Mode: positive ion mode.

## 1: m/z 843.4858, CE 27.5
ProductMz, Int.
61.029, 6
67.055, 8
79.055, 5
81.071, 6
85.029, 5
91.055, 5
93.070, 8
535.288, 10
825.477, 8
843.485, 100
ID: Precursor loses H2O to 825.477. Low-mass fragments fit 93.070 C7H9+, 91.055 C7H7+, 85.029 C4H5O2+, 81.071 C6H9+.

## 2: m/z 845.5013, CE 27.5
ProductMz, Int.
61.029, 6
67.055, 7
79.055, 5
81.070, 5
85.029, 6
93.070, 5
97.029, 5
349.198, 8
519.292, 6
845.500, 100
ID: Low-mass fragments fit 97.029 C5H5O2+, 93.070 C7H9+, 85.029 C4H5O2+, 81.070 C6H9+.

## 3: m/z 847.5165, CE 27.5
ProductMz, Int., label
61.029, 5, C2H5O2+
67.055, 6, C5H7+
73.029, 4, C3H5O2+
79.055, 5, C6H7+
81.070, 6, C6H9+
95.086, 5, C7H11+
97.029, 5, C5H5O2+
519.292, 6, C27H44NaO8+
569.292, 5, C27H46NaO11+
847.516, 100, precursor
ID: Ion C45H76NaO13+, likely [M+Na]+ of C45H76O13; structure open. (p = 0.76).

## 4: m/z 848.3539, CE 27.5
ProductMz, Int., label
85.029, 35, C4H5O2+
109.029, 22, C6H5O2+
127.039, 31, C6H7O3+
163.075, 22, C10H11O2+
189.091, 91, C12H13O2+
203.106, 73, C13H15O2+
207.101, 84, C12H15O3+
221.117, 29, C13H17O3+
299.200, 85, C20H27O2+
317.211, 100, C20H29O3+
ID: Ion formula probably C38H58NO20+. (p = 0.84).

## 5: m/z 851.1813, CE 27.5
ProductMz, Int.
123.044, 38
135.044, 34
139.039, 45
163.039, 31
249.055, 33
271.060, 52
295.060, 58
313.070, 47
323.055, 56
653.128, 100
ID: Low-mass fragments fit 139.039 C7H7O3+, 123.044 C7H7O2+.

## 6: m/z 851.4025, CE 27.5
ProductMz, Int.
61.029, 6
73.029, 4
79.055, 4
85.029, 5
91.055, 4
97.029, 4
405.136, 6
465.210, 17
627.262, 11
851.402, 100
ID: Low-mass fragments fit 97.029 C5H5O2+, 91.055 C7H7+, 85.029 C4H5O2+.

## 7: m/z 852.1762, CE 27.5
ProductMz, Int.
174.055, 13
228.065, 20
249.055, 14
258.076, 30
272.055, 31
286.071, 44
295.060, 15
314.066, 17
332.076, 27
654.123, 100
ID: Unassigned.

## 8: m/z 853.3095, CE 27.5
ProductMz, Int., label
227.052, 12, C8H12NaO6+
271.042, 7, C9H12NaO8+
326.185, 7, C19H27NaO3+•
357.203, 11, C20H30NaO4+
389.105, 8, C14H22NaO11+
431.116, 13, C16H24NaO12+
519.095, 7, C18H24NaO16+
765.331, 11, 
809.318, 27, 
853.309, 100, precursor
ID: Ion formula probably C38H54NaO20+. (p = 0.86).

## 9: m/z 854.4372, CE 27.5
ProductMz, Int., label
81.034, 88, C5H5O+
91.055, 47, C7H7+
95.050, 36, C6H7O+
193.122, 59, C12H17O2+
211.133, 94, C12H19O3+
267.159, 48, C15H23O4+
285.169, 86, C15H25O5+
459.274, 37, C27H39O6+
477.284, 38, C27H41O7+
495.295, 100, C27H43O8+
ID: Ion formula probably C39H68NO19+. (p = 0.63).

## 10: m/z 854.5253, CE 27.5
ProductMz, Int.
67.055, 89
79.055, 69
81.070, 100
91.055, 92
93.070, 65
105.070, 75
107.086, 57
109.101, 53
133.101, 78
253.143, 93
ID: Low-mass fragments fit 133.101 C10H13+, 109.101 C8H13+, 107.086 C8H11+, 105.070 C8H9+, 93.070 C7H9+, 91.055 C7H7+, 81.070 C6H9+, 79.055 C6H7+.

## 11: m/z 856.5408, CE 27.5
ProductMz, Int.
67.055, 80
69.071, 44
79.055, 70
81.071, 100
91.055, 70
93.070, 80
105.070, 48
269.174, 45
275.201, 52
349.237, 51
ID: Low-mass fragments fit 105.070 C8H9+, 93.070 C7H9+, 91.055 C7H7+, 81.071 C6H9+.

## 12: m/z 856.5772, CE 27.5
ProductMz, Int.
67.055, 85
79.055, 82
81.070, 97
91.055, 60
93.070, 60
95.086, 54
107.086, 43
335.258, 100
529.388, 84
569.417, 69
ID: Low-mass fragments fit 107.086 C8H11+, 95.086 C7H11+, 93.070 C7H9+, 91.055 C7H7+, 81.070 C6H9+, 79.055 C6H7+.

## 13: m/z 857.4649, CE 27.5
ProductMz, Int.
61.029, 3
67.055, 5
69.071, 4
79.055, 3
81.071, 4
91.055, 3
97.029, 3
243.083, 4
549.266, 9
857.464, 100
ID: Low-mass fragments fit 97.029 C5H5O2+, 91.055 C7H7+, 81.071 C6H9+, 79.055 C6H7+.

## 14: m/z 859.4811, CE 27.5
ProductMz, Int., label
67.055, 5, C5H7+
73.029, 3, C3H5O2+
81.070, 5, C6H9+
85.029, 4, C4H5O2+
93.071, 3, C7H9+
97.029, 3, C5H5O2+
243.085, 3, 
551.280, 7, 
841.472, 8, C45H70NaO13+ (loss of H2O)
859.480, 100, precursor
ID: Ion formula probably C45H72NaO14+. (p = 0.65).

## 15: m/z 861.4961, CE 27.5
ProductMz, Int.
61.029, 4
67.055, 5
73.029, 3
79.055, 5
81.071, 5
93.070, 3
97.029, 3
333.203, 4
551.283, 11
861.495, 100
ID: Low-mass fragments fit 97.029 C5H5O2+, 93.070 C7H9+, 81.071 C6H9+, 79.055 C6H7+.

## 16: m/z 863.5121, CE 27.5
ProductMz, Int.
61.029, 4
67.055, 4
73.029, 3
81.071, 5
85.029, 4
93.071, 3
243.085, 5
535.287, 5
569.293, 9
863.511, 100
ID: Low-mass fragments fit 93.071 C7H9+.

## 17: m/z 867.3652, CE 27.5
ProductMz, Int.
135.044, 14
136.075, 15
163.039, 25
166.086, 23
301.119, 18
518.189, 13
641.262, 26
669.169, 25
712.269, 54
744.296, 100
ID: Low-mass fragments fit 136.075 C8H10NO+.

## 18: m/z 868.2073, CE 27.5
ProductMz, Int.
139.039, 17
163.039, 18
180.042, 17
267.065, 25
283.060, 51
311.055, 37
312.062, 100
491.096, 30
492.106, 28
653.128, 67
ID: Low-mass fragments fit 139.039 C7H7O3+.

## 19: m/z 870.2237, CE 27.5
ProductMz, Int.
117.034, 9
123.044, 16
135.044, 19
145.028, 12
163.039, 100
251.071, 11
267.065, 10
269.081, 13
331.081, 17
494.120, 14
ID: Low-mass fragments fit 123.044 C7H7O2+.

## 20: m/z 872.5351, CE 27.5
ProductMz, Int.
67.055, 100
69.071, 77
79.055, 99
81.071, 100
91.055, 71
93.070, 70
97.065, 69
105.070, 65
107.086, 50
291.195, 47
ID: Low-mass fragments fit 107.086 C8H11+, 105.070 C8H9+, 97.065 C6H9O+, 93.070 C7H9+, 91.055 C7H7+, 79.055 C6H7+.

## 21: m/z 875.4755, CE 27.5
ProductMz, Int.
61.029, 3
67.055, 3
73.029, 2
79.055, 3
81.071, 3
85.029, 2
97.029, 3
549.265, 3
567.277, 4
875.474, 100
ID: Not annotated.

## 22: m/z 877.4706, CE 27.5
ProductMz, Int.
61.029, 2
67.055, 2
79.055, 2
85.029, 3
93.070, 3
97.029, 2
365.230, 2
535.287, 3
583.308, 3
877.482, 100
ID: Low-mass fragments fit 97.029 C5H5O2+, 93.070 C7H9+, 85.029 C4H5O2+.

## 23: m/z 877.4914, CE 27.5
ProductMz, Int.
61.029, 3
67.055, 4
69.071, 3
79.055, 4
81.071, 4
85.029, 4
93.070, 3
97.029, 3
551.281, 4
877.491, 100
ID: Low-mass fragments fit 97.029 C5H5O2+, 93.070 C7H9+, 85.029 C4H5O2+.

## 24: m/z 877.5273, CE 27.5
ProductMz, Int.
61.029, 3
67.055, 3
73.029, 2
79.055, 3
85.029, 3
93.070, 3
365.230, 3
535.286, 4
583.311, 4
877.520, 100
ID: Low-mass fragments fit 93.070 C7H9+, 85.029 C4H5O2+, 79.055 C6H7+.

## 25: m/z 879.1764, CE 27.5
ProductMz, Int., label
111.044, 70, C6H7O2+
135.044, 58, C8H7O2+
139.039, 100, C7H7O3+
181.049, 62, C9H9O4+
381.075, 27, C24H13O5+
427.081, 46, C25H15O7+
455.076, 98, C26H15O8+
483.071, 72, C27H15O9+
501.081, 25, C27H17O10+
681.123, 60, C36H25O14+ (loss of C9H10O5)
ID: Ion formula probably C45H35O19+. (p = 0.54).

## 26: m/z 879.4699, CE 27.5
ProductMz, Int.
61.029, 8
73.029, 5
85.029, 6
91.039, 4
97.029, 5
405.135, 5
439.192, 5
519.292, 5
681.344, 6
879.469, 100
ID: Low-mass fragments fit 97.029 C5H5O2+, 91.039 C3H7O3+, 85.029 C4H5O2+.

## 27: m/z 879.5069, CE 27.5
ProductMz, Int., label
61.029, 3, C2H5O2+
67.055, 5, C5H7+
69.071, 3, C5H9+
79.055, 3, C6H7+
81.071, 4, C6H9+
85.029, 3, C4H5O2+
91.055, 3, C7H7+
551.283, 5, C27H44NaO10+
569.294, 6, C27H46NaO11+
879.506, 100, precursor
ID: Ion C45H76NaO15+, likely [M+Na]+ of C45H76O15; structure open. (p = 0.72).

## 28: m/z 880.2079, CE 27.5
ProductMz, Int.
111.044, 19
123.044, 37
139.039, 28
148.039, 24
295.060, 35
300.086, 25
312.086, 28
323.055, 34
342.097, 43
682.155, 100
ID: Low-mass fragments fit 139.039 C7H7O3+, 123.044 C7H7O2+, 111.044 C6H7O2+.

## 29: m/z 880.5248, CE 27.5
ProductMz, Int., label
67.055, 13, C5H7+
71.086, 14, C5H11+
81.071, 15, C6H9+
85.029, 13, C4H5O2+
93.070, 13, C7H9+
95.086, 13, C7H11+
163.112, 14, C11H15O+
283.154, 100, C15H23O5+
313.273, 65, 
521.384, 48, C31H53O6+
ID: Ion C43H78NO17+, likely [M+NH4]+ of C43H74O17; structure open. (p = 0.77).

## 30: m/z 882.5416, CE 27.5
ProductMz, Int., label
67.055, 21, C5H7+
81.034, 40, C5H5O+
81.070, 24, C6H9+
83.086, 22, C6H11+
85.029, 26, C4H5O2+
193.122, 28, C12H17O2+
211.133, 44, C12H19O3+
285.169, 64, C15H25O5+
313.273, 58, C19H37O3+
523.399, 100, C31H55O6+
ID: Ion C43H80NO17+, likely [M+NH4]+ of C43H76O17; structure open. (p = 0.81).

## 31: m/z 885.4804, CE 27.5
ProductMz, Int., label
73.029, 8, C3H5O2+
85.029, 11, C4H5O2+
91.039, 7, C3H7O3+
97.029, 11, C5H5O2+
405.137, 11, C15H26NaO11+
467.188, 16, C21H32NaO10+
497.305, 8, 
629.243, 12, C27H42NaO15+
659.355, 7, 
885.480, 100, precursor
ID: Ion C43H74NaO17+, likely [M+Na]+ of C43H74O17; structure open. (p = 0.80).

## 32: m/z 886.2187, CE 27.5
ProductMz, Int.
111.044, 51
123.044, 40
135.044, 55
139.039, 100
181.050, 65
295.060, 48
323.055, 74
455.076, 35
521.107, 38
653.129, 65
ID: Low-mass fragments fit 139.039 C7H7O3+, 123.044 C7H7O2+, 111.044 C6H7O2+.

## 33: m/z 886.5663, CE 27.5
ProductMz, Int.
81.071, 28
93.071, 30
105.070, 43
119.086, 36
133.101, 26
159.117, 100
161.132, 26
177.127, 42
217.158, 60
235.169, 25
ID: Low-mass fragments fit 161.132 C12H17+, 159.117 C12H15+, 133.101 C10H13+, 119.086 C9H11+, 105.070 C8H9+, 93.071 C7H9+.

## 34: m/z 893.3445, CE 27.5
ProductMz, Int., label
136.076, 27, C8H10NO+
152.071, 26, C8H10NO2+
166.086, 50, C9H12NO2+
172.039, 27, C10H6NO2+
204.065, 40, C11H10NO3+
279.112, 37, C17H15N2O2+
285.123, 31, C16H17N2O3+
297.123, 50, C17H17N2O3+
337.118, 52, C19H17N2O4+
613.265, 100, 
ID: Ion C44H53N4O16+, likely [M+H]+ of C44H52N4O16; structure open. Likely class: Tetrapyrroles and derivatives. (p = 0.81).
Chance of each structure for C44H52N4O16 [M+H]+: C=CC1=C(C)C(Cc2[nH]c(C3c4[nH]c(Cc5[nH]c(C=O)c(C)c5CCOC5OC(COC(=O)CC(=O)O)C(O)C(O)C5O)c(C)c4C(=O)C3C(=O)OC)c(CCC(=O)O)c2C)NC1=O (in silico), p=0.07; C=CC1=C(C)C(Cc2[nH]c(C3c4[nH]c(Cc5[nH]c(C=O)c(C)c5CCOC5OC(COC(=O)CC(=O)OC)C(O)C(O)C5O)c(C)c4C(=O)C3C(=O)O)c(CCC(=O)O)c2C)NC1=O (in silico), p=0.03; none of these, p=0.90
